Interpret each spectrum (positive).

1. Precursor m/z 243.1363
90.9770 : 12, 95.0607 : 5 "C5H7N2+", 106.9509 : 7, 107.9670 : 32, 120.0556 : 6 "C6H6N3+", 134.0712 : 6 "C7H8N3+", 161.0820 : 65 "C8H9N4+ (loss of C4H6N2)", 163.0976 : 6 "C8H11N4+ (loss of C4H4N2)", 175.0977 : 6 "C9H11N4+ (loss of C3H4N2)", 179.0924 : 14, 200.0930 : 6 "C10H10N5+ (loss of C2H5N)", 201.1143 : 6 "C11H13N4+ (loss of CH2N2)", 202.1086 : 100 "C10H12N5+ (loss of C2H3N)", 203.1142 : 9, 220.1191 : 47, 226.1801 : 14, 226.2156 : 11, 243.1357 : 30 "precursor"
Interpretation: Tentative composition C12H15N6+. This ion alone may not settle the call. (p = 0.87). RT = 11.6 min

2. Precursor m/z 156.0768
58.0659 : 28 "C3H8N+ (loss of C3H2N2O2)", 69.0453 : 46 "C3H5N2+ (loss of C3H5NO2)", 70.0657 : 19 "C4H8N+ (loss of C2H2N2O2)", 72.0813 : 17 "C4H10N+ (loss of C2N2O2)", 85.0765 : 16 "C4H9N2+ (loss of C2HNO2)", 97.0653 : 18, 97.0764 : 38 "C5H9N2+ (loss of CHNO2)", 98.0478 : 100, 109.0762 : 25, 110.0715 : 72 "C5H8N3+ (loss of CH2O2)", 111.0918 : 24, 112.0872 : 27 "C5H10N3+ (loss of CO2)", 114.0663 : 18 "C4H8N3O+ (loss of C2H2O)", 114.0914 : 27, 114.1026 : 51, 138.1024 : 39, 139.0741 : 92 "C6H9N3O+•", 156.0777 : 33 "precursor"
Interpretation: C6H10N3O2+; most likely C6H9N3O2 as [M+H]+. No structure assigned. (p = 0.79). RT = 11.6 min.
Structure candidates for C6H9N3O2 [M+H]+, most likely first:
histidine, NC(Cc1c[nH]cn1)C(=O)O 0.32
none of these 0.68

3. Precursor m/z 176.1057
68.0500 : 6 "C4H6N+", 82.0530 : 38, 83.0608 : 9, 93.0451 : 12, 94.0530 : 10, 95.0607 : 25, 107.0606 : 7, 109.0764 : 6, 122.0714 : 9, 134.0713 : 57, 135.0667 : 18, 135.0790 : 100 "C7H12NaO+ (loss of C2H3N)", 136.0742 : 12 "C6H11NNaO+ (loss of C3H4)", 136.0863 : 18, 148.0866 : 11, 149.0820 : 8, 161.0820 : 6, 176.1055 : 84 "precursor"
Interpretation: Tentative composition C9H15NNaO+. This ion alone may not settle the call. (p = 0.57). RT = 11.6 min

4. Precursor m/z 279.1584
57.0706 : 10 "C4H9+", 59.0498 : 7 "C3H7O+", 71.0861 : 7 "C5H11+", 87.0445 : 5 "C4H7O2+", 91.0546 : 10 "C7H7+", 105.0702 : 8 "C8H9+", 117.0699 : 6 "C9H9+", 149.0232 : 100 "C8H5O3+", 150.0266 : 9, 166.0864 : 4, 167.0333 : 7 "C8H7O4+", 233.1321 : 10, 279.1574 : 5 "precursor"
Interpretation: C16H23O4+; most likely C16H22O4 as [M+H]+. No structure assigned. Class: Benzene and substituted derivatives. (p = 0.95). RT = 11.7 min.
Structure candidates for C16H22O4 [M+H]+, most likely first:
Dibutyl phthalate, CCCCOC(=O)c1ccccc1C(=O)OCCCC 0.30
Diisobutyl phthalate, CC(C)COC(=O)c1ccccc1C(=O)OCC(C)C 0.11
none of these 0.59

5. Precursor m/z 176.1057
68.0500 : 6 "C4H6N+", 82.0530 : 39, 83.0608 : 10, 93.0450 : 13, 94.0529 : 12, 95.0607 : 27, 97.0764 : 6, 107.0606 : 8, 122.0714 : 9, 134.0712 : 57, 135.0669 : 20, 135.0791 : 100 "C7H12NaO+ (loss of C2H3N)", 136.0743 : 13 "C6H11NNaO+ (loss of C3H4)", 136.0865 : 19, 148.0866 : 10, 149.0822 : 9, 161.0818 : 6, 176.1056 : 85 "precursor"
Interpretation: Tentative composition C9H15NNaO+. This ion alone may not settle the call. (p = 0.75). RT = 11.7 min

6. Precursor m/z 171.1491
59.0611 : 4 "C2H7N2+", 72.0450 : 31 "C3H6NO+ (loss of C6H13N)", 83.0608 : 4 "C4H7N2+ (loss of C5H12O)", 83.0860 : 8 "C6H11+ (loss of C3H8N2O)", 89.0713 : 62 "C3H9N2O+ (loss of C6H10)", 92.0499 : 8 "C6H6N+ (loss of C3H13NO)", 93.0576 : 6 "C6H7N+•", 98.0716 : 3, 124.0870 : 10, 171.1490 : 100 "precursor"
Interpretation: C9H19N2O+; most likely C9H18N2O as [M+H]+. No structure assigned. (p = 0.86). RT = 11.6 min.
Structure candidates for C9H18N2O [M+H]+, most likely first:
3-Cyclohexyl-1,1-dimethylurea, CN(C)C(=O)NC1CCCCC1 0.17
none of these 0.83

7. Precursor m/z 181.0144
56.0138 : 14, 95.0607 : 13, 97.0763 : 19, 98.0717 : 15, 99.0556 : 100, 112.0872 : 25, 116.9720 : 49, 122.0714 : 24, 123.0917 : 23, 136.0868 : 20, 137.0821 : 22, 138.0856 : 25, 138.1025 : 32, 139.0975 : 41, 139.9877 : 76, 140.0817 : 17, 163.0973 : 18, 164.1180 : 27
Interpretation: Not annotated. RT = 11.6 min

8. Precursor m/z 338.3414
57.0706 : 33 "C4H9+", 69.0704 : 42 "C5H9+", 71.0861 : 23 "C5H11+", 81.0703 : 27 "C6H9+", 83.0859 : 47 "C6H11+", 95.0858 : 31 "C7H11+", 97.1015 : 47 "C7H13+", 100.0760 : 15 "C5H10NO+", 109.1013 : 19 "C8H13+", 111.1170 : 21 "C8H15+", 114.0914 : 18 "C6H12NO+", 121.1012 : 18 "C9H13+", 127.0366 : 16, 135.1167 : 21 "C10H15+", 149.1323 : 16 "C11H17+", 303.3040 : 25 "C22H39+ (loss of H2O + NH3)", 321.3148 : 33 "C22H41O+ (loss of NH3)", 338.3412 : 100 "precursor"
Interpretation: C22H44NO+; most likely C22H43NO as [M+H]+. No structure assigned. Class: Fatty Acyls. (p = 0.94). RT = 11.7 min

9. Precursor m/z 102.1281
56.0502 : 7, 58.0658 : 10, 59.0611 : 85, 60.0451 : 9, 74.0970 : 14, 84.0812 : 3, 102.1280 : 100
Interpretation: Composition C6H16N+; not identified further. RT = 11.5 min

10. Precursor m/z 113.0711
54.0346 : 13 "C3H4N+ (loss of C2H5NO)", 70.0657 : 11 "C4H8N+ (loss of HNCO)", 71.0609 : 8 "C3H7N2+ (loss of C2H2O)", 79.0547 : 4, 83.0608 : 100 "C4H7N2+ (loss of CH2O)", 84.0640 : 5, 85.0764 : 4 "C4H9N2+ (loss of CO)", 95.0607 : 7 "C5H7N2+ (loss of H2O)", 96.0811 : 9, 113.0712 : 10 "precursor"
Interpretation: C5H9N2O+; most likely C5H8N2O as [M+H]+. No structure assigned. (p = 0.76). RT = 11.7 min

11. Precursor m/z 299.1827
57.0706 : 2 "C4H9+", 69.0704 : 2 "C5H9+", 83.0859 : 2 "C6H11+", 87.0445 : 5 "C4H7O2+", 89.0600 : 2 "C4H9O2+", 95.0860 : 2 "C7H11+", 100.0759 : 2, 112.0871 : 2, 162.0136 : 2, 162.9978 : 4, 175.0972 : 3 "C8H15O4+", 184.8886 : 4, 197.1145 : 3 "C9H18NaO3+", 231.0600 : 2, 253.1768 : 4 "C13H26NaO3+ (loss of CH2O2)", 257.1516 : 3, 282.2784 : 2, 299.1825 : 100 "precursor"
Interpretation: Tentative composition C14H28NaO5+. A better scan would help confirm this. (p = 0.78). RT = 11.5 min

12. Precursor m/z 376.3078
57.0706 : 22 "C4H9+", 69.0705 : 10 "C5H9+", 83.0860 : 15 "C6H11+", 89.0601 : 26, 90.9771 : 16, 93.0702 : 9 "C7H9+", 95.0859 : 38 "C7H11+", 97.0652 : 9 "C6H9O+", 107.0858 : 24 "C8H11+", 109.1013 : 26 "C8H13+", 121.1014 : 20 "C9H13+", 133.0860 : 18, 135.1168 : 100 "C10H15+", 149.1319 : 12 "C11H17+", 151.0964 : 62 "C6H15O4+", 153.1270 : 20 "C10H17O+", 156.1383 : 10 "C9H18NO+", 191.1793 : 39 "C14H23+"
Interpretation: Tentative composition C20H42NO5+. A better scan would help confirm this. (p = 0.72). RT = 11.5 min

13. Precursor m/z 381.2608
89.0599 : 1, 90.9770 : 1, 171.0625 : 27 "C6H12NaO4+", 172.0659 : 2, 173.0783 : 5 "C6H14NaO4+", 340.3582 : 1, 381.2608 : 100 "precursor"
Interpretation: Tentative composition C20H38NaO5+. (p = 0.67). RT = 11.7 min

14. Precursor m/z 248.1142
59.0499 : 12 "C3H7O+", 110.0716 : 10 "C5H8N3+", 111.0917 : 8 "C6H11N2+", 112.0871 : 10 "C5H10N3+", 124.0870 : 80 "C6H10N3+", 137.0820 : 53 "C6H9N4+", 148.0867 : 9 "C8H10N3+", 151.0976 : 8 "C7H11N4+ (loss of C4H3NO2)", 161.0820 : 98 "C8H9N4+ (loss of C3H5NO2)", 162.0855 : 8, 165.0770 : 14 "C7H9N4O+ (loss of C4H5NO)", 165.1136 : 10 "C8H13N4+ (loss of C3HNO2)", 179.0926 : 100 "C8H11N4O+ (loss of C3H3NO)", 202.1085 : 25 "C10H12N5+ (loss of CH2O2)", 205.1195 : 12, 206.1393 : 9, 207.0873 : 22 "C9H11N4O2+ (loss of C2H3N)", 220.1189 : 33 "C10H14N5O+ (loss of CO)"
Interpretation: Tentative composition C11H14N5O2+. (p = 0.61). RT = 11.6 min

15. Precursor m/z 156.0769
58.0658 : 19 "C3H8N+ (loss of C3H2N2O2)", 69.0453 : 42 "C3H5N2+ (loss of C3H5NO2)", 70.0657 : 15 "C4H8N+ (loss of C2H2N2O2)", 72.0813 : 16 "C4H10N+ (loss of C2N2O2)", 97.0652 : 19, 97.0763 : 34 "C5H9N2+ (loss of CHNO2)", 98.0478 : 97, 109.0762 : 23, 109.1013 : 14, 110.0715 : 64 "C5H8N3+ (loss of CH2O2)", 111.0918 : 22, 112.0872 : 24 "C5H10N3+ (loss of CO2)", 114.0665 : 18 "C4H8N3O+ (loss of C2H2O)", 114.0915 : 27, 114.1027 : 44, 138.1023 : 34, 139.0740 : 100 "C6H9N3O+•", 156.0775 : 31 "precursor"
Interpretation: C6H10N3O2+; most likely C6H9N3O2 as [M+H]+. No structure assigned. (p = 0.76). RT = 11.7 min.
Structure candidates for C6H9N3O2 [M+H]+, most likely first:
histidine, NC(Cc1c[nH]cn1)C(=O)O 0.22
none of these 0.78

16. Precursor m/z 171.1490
59.0610 : 5 "C2H7N2+", 72.0449 : 33 "C3H6NO+ (loss of C6H13N)", 83.0608 : 4 "C4H7N2+ (loss of C5H12O)", 83.0860 : 8 "C6H11+ (loss of C3H8N2O)", 89.0713 : 62 "C3H9N2O+ (loss of C6H10)", 92.0498 : 8 "C6H6N+ (loss of C3H13NO)", 93.0576 : 6, 98.0716 : 3, 124.0869 : 11, 171.1489 : 100 "precursor"
Interpretation: Tentatively 3-Cyclohexyl-1,1-dimethylurea, CN(C)C(=O)NC1CCCCC1 or a related isomer (C9H18N2O, [M+H]+). (p = 0.54). RT = 11.5 min.
Structure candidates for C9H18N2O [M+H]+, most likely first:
3-Cyclohexyl-1,1-dimethylurea, CN(C)C(=O)NC1CCCCC1 0.31
none of these 0.69

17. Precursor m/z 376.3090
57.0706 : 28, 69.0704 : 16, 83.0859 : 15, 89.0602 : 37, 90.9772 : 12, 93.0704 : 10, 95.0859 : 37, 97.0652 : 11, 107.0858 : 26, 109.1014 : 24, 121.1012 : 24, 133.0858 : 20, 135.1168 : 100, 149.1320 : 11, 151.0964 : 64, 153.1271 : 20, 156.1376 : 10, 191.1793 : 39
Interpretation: Fragments with one fitting formula: 149.1320 C11H17+, 135.1168 C10H15+, 121.1012 C9H13+, 109.1014 C8H13+, 107.0858 C8H11+, 95.0859 C7H11+, 93.0704 C7H9+, 89.0602 C4H9O2+, 83.0859 C6H11+, 69.0704 C5H9+, 57.0706 C4H9+. Commonly read as 89.0602 (polyethylene glycol unit), though other structures fit. RT = 11.6 min

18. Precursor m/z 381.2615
89.0601 : 1, 90.9771 : 2, 107.9672 : 1, 171.0626 : 25 "C6H12NaO4+", 172.0661 : 1, 173.0784 : 4 "C6H14NaO4+", 340.3581 : 2, 381.2610 : 100 "precursor"
Interpretation: Tentative composition C20H38NaO5+. (p = 0.67). RT = 11.6 min

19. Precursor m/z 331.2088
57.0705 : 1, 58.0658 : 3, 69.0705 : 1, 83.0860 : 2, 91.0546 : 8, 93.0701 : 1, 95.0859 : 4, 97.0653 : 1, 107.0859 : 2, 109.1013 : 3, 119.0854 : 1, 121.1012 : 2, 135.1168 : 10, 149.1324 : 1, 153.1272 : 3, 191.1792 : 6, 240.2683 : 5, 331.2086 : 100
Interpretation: Fragments with one fitting formula: 149.1324 C11H17+, 135.1168 C10H15+, 121.1012 C9H13+, 119.0854 C9H11+, 109.1013 C8H13+, 107.0859 C8H11+, 97.0653 C6H9O+, 95.0859 C7H11+, 93.0701 C7H9+, 91.0546 C7H7+, 83.0860 C6H11+, 69.0705 C5H9+, 58.0658 C3H8N+, 57.0705 C4H9+. Commonly read as 91.0546 (benzyl or tropylium), though other structures fit. RT = 11.7 min

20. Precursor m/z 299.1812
57.0706 : 2 "C4H9+", 59.0610 : 2, 81.0702 : 2 "C6H9+", 83.0859 : 2 "C6H11+", 87.0445 : 4 "C4H7O2+", 89.0601 : 2 "C4H9O2+", 95.0858 : 2 "C7H11+", 136.0868 : 2, 162.0127 : 3, 162.9974 : 4, 163.0976 : 2 "C7H15O4+", 184.8892 : 3, 197.1147 : 2 "C9H18NaO3+", 231.0605 : 2, 253.1774 : 4 "C13H26NaO3+ (loss of CH2O2)", 255.1332 : 2, 282.2795 : 2, 299.1826 : 100 "precursor"
Interpretation: Tentative composition C14H28NaO5+. A better scan would help confirm this. (p = 0.57). RT = 11.6 min

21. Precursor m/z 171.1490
59.0610 : 4 "C2H7N2+", 69.0705 : 2 "C5H9+", 72.0449 : 32 "C3H6NO+ (loss of C6H13N)", 83.0608 : 4 "C4H7N2+ (loss of C5H12O)", 83.0859 : 8 "C6H11+ (loss of C3H8N2O)", 89.0713 : 61 "C3H9N2O+ (loss of C6H10)", 92.0498 : 8 "C6H6N+ (loss of C3H13NO)", 93.0575 : 6 "C6H7N+•", 124.0869 : 11, 171.1488 : 100 "precursor"
Interpretation: Tentatively 3-Cyclohexyl-1,1-dimethylurea, CN(C)C(=O)NC1CCCCC1 or a related isomer (C9H18N2O, [M+H]+). (p = 0.54). RT = 11.7 min.
Structure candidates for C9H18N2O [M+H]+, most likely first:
3-Cyclohexyl-1,1-dimethylurea, CN(C)C(=O)NC1CCCCC1 0.31
none of these 0.69

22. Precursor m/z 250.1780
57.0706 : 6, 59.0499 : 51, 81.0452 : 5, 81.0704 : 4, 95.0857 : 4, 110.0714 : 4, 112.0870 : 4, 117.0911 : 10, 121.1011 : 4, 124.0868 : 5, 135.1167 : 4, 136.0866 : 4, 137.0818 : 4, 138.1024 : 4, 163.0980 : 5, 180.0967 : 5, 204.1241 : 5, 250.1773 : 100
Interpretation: Fragments with one fitting formula: 135.1167 C10H15+, 95.0857 C7H11+, 81.0704 C6H9+, 59.0499 C3H7O+, 57.0706 C4H9+. RT = 11.6 min

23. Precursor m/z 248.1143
59.0498 : 13 "C3H7O+", 110.0717 : 8 "C5H8N3+", 112.0872 : 7 "C5H10N3+", 124.0870 : 71 "C6H10N3+", 136.0868 : 9 "C7H10N3+", 137.0821 : 49 "C6H9N4+", 148.0867 : 7 "C8H10N3+", 161.0821 : 100 "C8H9N4+ (loss of C3H5NO2)", 162.0857 : 7, 163.0979 : 8 "C8H11N4+ (loss of C3H3NO2)", 165.0768 : 15 "C7H9N4O+ (loss of C4H5NO)", 165.1133 : 7 "C8H13N4+ (loss of C3HNO2)", 179.0925 : 97 "C8H11N4O+ (loss of C3H3NO)", 180.0965 : 8, 202.1087 : 23 "C10H12N5+ (loss of CH2O2)", 205.1199 : 12, 207.0873 : 21 "C9H11N4O2+ (loss of C2H3N)", 220.1191 : 32 "C10H14N5O+ (loss of CO)"
Interpretation: Tentative composition C11H14N5O2+. (p = 0.61). RT = 11.7 min

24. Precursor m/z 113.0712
54.0346 : 14 "C3H4N+ (loss of C2H5NO)", 69.0341 : 4 "C4H5O+ (loss of CH4N2)", 70.0657 : 12 "C4H8N+ (loss of HNCO)", 71.0609 : 9 "C3H7N2+ (loss of C2H2O)", 79.0547 : 4, 83.0608 : 100 "C4H7N2+ (loss of CH2O)", 84.0641 : 5, 85.0764 : 5 "C4H9N2+ (loss of CO)", 95.0607 : 8 "C5H7N2+ (loss of H2O)", 96.0811 : 8, 113.0712 : 10 "precursor"
Interpretation: C5H9N2O+; most likely C5H8N2O as [M+H]+. No structure assigned. (p = 0.76). RT = 11.6 min

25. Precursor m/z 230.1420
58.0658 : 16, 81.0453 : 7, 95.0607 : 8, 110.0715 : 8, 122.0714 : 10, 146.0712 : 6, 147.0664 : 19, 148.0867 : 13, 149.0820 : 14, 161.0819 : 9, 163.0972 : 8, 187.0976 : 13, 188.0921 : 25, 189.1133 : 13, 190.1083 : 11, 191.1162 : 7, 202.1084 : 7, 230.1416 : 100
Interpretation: Fragments with one fitting formula: 95.0607 C5H7N2+, 81.0453 C4H5N2+, 58.0658 C3H8N+. RT = 11.5 min

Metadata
Acquired on: Q Exactive
This injection: method: polar-C18, positive PRM, Q Exactive Plus; run type: blank
Project: Massive UTEP BB Pos PRM 04192019
MassIVE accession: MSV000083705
